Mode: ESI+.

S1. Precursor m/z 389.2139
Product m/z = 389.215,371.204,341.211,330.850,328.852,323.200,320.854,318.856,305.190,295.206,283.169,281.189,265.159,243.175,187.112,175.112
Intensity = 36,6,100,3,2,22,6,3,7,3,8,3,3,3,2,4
ann = precursor,C23H31O2S+,C22H29O3+,-,-,C22H27O2+,-,-,C22H25O+,-,C19H23O2+,-,-,-,-,-
Interpretation: Tentatively 7-thiomethylspironolactone, CSC1CC2=CC(=O)CCC2(C)C2CCC3(C)C(CCC34CCC(=O)O4)C12 (C23H32O3S, [M+H]+). (p = 0.53). RT = 3.5 min.
Ranked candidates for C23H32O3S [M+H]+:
7-thiomethylspironolactone, CSC1CC2=CC(=O)CCC2(C)C2CCC3(C)C(CCC34CCC(=O)O4)C12, p=0.53
CSC1CC(=O)C=C2CCC3C(CCC4(C)C3CCC43CCC(=O)O3)C21C, p=0.11
something else, p=0.36

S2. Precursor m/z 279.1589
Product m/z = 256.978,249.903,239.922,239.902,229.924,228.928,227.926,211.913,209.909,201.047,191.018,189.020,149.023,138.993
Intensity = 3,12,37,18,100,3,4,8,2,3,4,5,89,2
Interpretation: Best ion formula, uncertain: C16H23O4+. RT = 3.6 min

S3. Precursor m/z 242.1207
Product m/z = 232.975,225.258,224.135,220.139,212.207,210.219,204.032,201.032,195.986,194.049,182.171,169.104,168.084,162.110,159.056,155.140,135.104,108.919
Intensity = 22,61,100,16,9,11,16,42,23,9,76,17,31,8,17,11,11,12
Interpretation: Best ion formula, uncertain: C12H20NO2S+. This scan alone may not settle the call. Much of the strong signal is not assigned to this ion. RT = 3.6 min

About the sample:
Source: Homo sapiens
Mass spectrometer: LTQ Velos ETD
Study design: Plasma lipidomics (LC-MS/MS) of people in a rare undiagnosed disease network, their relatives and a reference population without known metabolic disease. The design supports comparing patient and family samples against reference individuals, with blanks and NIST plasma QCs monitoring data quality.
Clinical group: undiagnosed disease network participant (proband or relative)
Method: LC-MS/MS lipidomics positive mode
Material: blood plasma
Study: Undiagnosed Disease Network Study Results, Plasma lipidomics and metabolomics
